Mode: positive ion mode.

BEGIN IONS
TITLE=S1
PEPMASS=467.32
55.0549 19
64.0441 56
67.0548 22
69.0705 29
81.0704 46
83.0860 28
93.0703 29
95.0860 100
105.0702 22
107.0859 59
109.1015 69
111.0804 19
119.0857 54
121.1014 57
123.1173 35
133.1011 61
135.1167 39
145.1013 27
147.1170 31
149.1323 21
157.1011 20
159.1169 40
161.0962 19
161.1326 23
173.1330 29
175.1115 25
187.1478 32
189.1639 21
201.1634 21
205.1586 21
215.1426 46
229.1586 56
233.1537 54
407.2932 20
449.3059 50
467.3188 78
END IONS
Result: Small ions: 173.1330 C13H17+, 157.1011 C12H13+, 119.0857 C9H11+, 111.0804 C7H11O+, 109.1015 C8H13+, 107.0859 C8H11+, 105.0702 C8H9+, 95.0860 C7H11+, 93.0703 C7H9+, 83.0860 C6H11+, 81.0704 C6H9+, 69.0705 C5H9+, 67.0548 C5H7+, 55.0549 C4H7+. No formula scored well. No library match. RT 6.5 min.

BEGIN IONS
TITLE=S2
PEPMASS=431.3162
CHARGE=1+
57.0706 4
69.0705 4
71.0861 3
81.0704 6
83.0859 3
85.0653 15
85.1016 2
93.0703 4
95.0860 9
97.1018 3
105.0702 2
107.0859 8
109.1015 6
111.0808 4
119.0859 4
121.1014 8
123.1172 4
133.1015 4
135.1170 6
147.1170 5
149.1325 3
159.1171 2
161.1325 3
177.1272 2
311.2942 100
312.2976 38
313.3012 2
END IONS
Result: Small ions: 109.1015 C8H13+, 107.0859 C8H11+, 95.0860 C7H11+, 85.0653 C5H9O+, 81.0704 C6H9+. No formula scored well. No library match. RT 6.5 min.

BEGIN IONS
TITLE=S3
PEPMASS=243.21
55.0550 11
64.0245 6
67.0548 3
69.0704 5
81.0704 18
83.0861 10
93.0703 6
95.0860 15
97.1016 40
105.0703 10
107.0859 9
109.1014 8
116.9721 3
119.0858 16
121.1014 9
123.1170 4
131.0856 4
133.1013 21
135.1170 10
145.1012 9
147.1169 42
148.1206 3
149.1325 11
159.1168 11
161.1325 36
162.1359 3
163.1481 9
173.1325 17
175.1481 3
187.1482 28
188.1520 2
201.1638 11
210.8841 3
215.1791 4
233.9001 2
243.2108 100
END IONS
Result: Small ions: 173.1325 C13H17+, 163.1481 C12H19+, 131.0856 C10H11+, 119.0858 C9H11+, 109.1014 C8H13+, 107.0859 C8H11+, 105.0703 C8H9+, 97.1016 C7H13+, 95.0860 C7H11+, 93.0703 C7H9+, 83.0861 C6H11+, 81.0704 C6H9+, 69.0704 C5H9+, 67.0548 C5H7+, 55.0550 C4H7+. No formula scored well. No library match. RT 6.5 min.

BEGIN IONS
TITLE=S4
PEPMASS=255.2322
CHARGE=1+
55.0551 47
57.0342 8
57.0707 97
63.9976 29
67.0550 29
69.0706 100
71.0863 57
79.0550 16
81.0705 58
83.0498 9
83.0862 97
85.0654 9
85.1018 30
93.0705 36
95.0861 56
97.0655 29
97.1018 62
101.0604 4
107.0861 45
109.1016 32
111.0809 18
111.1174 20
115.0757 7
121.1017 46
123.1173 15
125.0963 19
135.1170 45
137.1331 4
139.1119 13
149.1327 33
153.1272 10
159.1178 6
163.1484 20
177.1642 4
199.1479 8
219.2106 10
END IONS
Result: Small ions: 139.1119 C9H15O+, 125.0963 C8H13O+, 115.0757 C6H11O2+, 111.1174 C8H15+, 111.0809 C7H11O+, 109.1016 C8H13+, 97.1018 C7H13+, 97.0655 C6H9O+, 95.0861 C7H11+, 85.1018 C6H13+, 85.0654 C5H9O+, 83.0862 C6H11+, 83.0498 C5H7O+, 81.0705 C6H9+, 71.0863 C5H11+, 69.0706 C5H9+, 67.0550 C5H7+, 57.0342 C3H5O+. No formula scored well. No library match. RT 6.6 min.

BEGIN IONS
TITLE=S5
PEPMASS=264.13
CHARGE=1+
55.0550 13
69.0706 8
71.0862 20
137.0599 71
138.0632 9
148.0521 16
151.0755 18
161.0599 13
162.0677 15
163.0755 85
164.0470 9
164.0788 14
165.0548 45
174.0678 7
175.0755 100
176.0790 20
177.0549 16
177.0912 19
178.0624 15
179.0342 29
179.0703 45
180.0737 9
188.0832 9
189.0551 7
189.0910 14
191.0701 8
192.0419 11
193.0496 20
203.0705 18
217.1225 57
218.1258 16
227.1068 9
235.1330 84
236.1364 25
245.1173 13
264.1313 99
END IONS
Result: Probably not a sample metabolite as such: calcium adduct ion, CaC10H26NO2S+. Confidence 0.56. RT 6.6 min.

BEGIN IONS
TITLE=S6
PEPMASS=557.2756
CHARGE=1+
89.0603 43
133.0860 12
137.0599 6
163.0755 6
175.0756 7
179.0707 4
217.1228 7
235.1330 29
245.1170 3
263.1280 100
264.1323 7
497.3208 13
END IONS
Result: Small ions: 89.0603 C4H9O2+. No formula scored well. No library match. RT 6.6 min.

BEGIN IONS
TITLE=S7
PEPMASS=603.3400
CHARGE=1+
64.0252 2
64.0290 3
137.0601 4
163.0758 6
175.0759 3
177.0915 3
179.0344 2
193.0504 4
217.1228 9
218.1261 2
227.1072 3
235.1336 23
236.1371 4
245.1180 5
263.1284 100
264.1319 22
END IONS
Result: No formula scored well. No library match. RT 6.6 min.

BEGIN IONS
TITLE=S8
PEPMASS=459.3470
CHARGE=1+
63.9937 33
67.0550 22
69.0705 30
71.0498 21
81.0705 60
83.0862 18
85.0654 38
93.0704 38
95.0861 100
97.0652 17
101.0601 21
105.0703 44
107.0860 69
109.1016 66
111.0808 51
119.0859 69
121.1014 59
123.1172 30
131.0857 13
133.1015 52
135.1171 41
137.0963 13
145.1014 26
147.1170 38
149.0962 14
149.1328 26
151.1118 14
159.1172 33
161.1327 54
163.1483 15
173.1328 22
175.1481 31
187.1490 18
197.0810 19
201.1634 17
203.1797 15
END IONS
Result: Small ions: 173.1328 C13H17+, 163.1483 C12H19+, 149.0962 C10H13O+, 137.0963 C9H13O+, 131.0857 C10H11+, 119.0859 C9H11+, 111.0808 C7H11O+, 109.1016 C8H13+, 107.0860 C8H11+, 105.0703 C8H9+, 101.0601 C5H9O2+, 97.0652 C6H9O+, 95.0861 C7H11+, 93.0704 C7H9+, 85.0654 C5H9O+, 83.0862 C6H11+, 81.0705 C6H9+, 71.0498 C4H7O+, 69.0705 C5H9+, 67.0550 C5H7+. No formula scored well. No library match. RT 6.7 min.

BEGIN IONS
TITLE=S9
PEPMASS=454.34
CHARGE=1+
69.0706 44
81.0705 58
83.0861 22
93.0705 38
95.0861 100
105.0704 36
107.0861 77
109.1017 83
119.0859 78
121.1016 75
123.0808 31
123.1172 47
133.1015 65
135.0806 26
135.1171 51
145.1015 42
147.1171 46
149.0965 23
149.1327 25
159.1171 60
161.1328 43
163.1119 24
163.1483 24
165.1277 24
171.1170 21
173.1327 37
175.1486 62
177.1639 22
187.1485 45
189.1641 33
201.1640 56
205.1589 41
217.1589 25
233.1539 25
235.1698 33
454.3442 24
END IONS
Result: Ion formula C30H45O3+; adduct and structure open. The selected precursor is its M+1 isotope peak. Confidence 0.93. RT 6.7 min.

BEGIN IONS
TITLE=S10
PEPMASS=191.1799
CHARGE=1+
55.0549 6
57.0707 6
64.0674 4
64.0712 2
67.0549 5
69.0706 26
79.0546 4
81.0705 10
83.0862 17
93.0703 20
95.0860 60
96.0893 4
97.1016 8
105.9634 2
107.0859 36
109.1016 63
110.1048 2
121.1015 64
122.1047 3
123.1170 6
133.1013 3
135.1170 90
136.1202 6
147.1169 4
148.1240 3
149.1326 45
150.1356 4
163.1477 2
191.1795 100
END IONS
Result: Small ions: 109.1016 C8H13+, 107.0859 C8H11+, 97.1016 C7H13+, 95.0860 C7H11+, 93.0703 C7H9+, 83.0862 C6H11+, 81.0705 C6H9+, 69.0706 C5H9+, 67.0549 C5H7+, 57.0707 C4H9+, 55.0549 C4H7+. No formula scored well. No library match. RT 6.7 min.

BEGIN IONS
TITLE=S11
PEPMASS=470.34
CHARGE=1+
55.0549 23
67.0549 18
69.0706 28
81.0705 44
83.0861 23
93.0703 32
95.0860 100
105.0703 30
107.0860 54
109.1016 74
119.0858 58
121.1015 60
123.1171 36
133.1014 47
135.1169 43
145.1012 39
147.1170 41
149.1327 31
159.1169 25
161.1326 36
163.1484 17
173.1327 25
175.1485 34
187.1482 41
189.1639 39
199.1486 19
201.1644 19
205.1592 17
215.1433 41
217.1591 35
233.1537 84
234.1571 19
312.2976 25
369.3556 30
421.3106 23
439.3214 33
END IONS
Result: Small ions: 173.1327 C13H17+, 163.1484 C12H19+, 119.0858 C9H11+, 109.1016 C8H13+, 107.0860 C8H11+, 105.0703 C8H9+, 95.0860 C7H11+, 93.0703 C7H9+, 83.0861 C6H11+, 81.0705 C6H9+, 69.0706 C5H9+, 67.0549 C5H7+, 55.0549 C4H7+. No formula scored well. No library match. RT 6.7 min.

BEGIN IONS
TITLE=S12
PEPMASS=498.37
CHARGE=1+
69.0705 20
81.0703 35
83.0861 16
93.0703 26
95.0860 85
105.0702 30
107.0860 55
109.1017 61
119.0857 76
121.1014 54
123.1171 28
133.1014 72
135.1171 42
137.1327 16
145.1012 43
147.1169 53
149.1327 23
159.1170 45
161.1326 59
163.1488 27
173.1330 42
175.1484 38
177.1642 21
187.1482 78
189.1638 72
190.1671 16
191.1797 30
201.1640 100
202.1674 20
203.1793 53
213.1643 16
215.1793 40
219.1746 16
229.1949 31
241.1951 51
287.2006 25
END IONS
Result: Small ions: 173.1330 C13H17+, 163.1488 C12H19+, 137.1327 C10H17+, 119.0857 C9H11+, 109.1017 C8H13+, 107.0860 C8H11+, 105.0702 C8H9+, 95.0860 C7H11+, 93.0703 C7H9+, 83.0861 C6H11+, 81.0703 C6H9+, 69.0705 C5H9+. No formula scored well. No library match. RT 6.7 min.

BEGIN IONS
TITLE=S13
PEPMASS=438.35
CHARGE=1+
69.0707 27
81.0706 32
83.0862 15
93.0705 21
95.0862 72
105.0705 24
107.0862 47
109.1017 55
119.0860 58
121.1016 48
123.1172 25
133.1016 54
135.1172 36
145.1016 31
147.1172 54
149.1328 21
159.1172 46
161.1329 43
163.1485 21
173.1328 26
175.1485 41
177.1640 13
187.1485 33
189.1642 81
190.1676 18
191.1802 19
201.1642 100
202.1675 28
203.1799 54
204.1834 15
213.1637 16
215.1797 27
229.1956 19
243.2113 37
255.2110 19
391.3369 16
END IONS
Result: Small ions: 173.1328 C13H17+, 163.1485 C12H19+, 119.0860 C9H11+, 109.1017 C8H13+, 107.0862 C8H11+, 105.0705 C8H9+, 95.0862 C7H11+, 93.0705 C7H9+, 83.0862 C6H11+, 81.0706 C6H9+, 69.0707 C5H9+. No formula scored well. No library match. RT 6.7 min.

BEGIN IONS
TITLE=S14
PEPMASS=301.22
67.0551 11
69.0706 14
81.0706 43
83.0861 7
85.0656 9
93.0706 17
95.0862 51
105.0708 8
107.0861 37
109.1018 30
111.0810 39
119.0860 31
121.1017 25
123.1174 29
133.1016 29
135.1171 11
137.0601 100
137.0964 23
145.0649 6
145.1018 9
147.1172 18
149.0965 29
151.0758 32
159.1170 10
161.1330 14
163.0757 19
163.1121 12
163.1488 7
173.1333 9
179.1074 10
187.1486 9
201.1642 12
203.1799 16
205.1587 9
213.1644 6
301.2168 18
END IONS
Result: Small ions: 111.0810 C7H11O+, 109.1018 C8H13+, 95.0862 C7H11+, 93.0706 C7H9+, 85.0656 C5H9O+, 83.0861 C6H11+, 81.0706 C6H9+, 69.0706 C5H9+, 67.0551 C5H7+. No formula scored well. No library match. RT 6.7 min.

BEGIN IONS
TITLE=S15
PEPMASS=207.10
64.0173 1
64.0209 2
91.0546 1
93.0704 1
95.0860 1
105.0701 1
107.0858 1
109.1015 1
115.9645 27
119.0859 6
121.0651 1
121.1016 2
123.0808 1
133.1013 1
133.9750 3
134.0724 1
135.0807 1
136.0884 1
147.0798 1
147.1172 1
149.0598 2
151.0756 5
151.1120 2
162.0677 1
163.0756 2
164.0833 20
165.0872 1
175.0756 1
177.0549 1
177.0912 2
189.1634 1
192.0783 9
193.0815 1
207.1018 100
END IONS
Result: Small ions: 151.1120 C10H15O+, 121.0651 C8H9O+, 119.0859 C9H11+. No formula scored well. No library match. RT 6.7 min.

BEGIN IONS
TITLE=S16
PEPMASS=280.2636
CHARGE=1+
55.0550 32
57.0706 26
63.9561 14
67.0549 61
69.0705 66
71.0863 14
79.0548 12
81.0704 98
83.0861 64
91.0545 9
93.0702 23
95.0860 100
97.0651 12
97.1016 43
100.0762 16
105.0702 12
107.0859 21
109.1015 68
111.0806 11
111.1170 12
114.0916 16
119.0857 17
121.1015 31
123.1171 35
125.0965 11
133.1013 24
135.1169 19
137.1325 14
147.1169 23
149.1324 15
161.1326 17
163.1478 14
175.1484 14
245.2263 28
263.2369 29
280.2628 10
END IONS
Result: Small ions: 163.1478 C12H19+, 137.1325 C10H17+, 125.0965 C8H13O+, 114.0916 C6H12NO+, 111.1170 C8H15+, 111.0806 C7H11O+, 109.1015 C8H13+, 107.0859 C8H11+, 100.0762 C5H10NO+, 97.1016 C7H13+, 97.0651 C6H9O+, 95.0860 C7H11+, 93.0702 C7H9+, 83.0861 C6H11+, 81.0704 C6H9+, 79.0548 C6H7+, 71.0863 C5H11+, 69.0705 C5H9+, 67.0549 C5H7+, 57.0706 C4H9+, 55.0550 C4H7+. No formula scored well. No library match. RT 6.8 min.

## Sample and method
Sample origin: Euphorbiaceae
Mass spectrometer: Q-Exactive Plus
Preparation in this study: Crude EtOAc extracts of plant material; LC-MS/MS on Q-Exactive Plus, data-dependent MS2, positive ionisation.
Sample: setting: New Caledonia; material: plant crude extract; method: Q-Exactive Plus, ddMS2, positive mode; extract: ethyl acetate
Data set: New Caledonian Euphorbiaceae part2
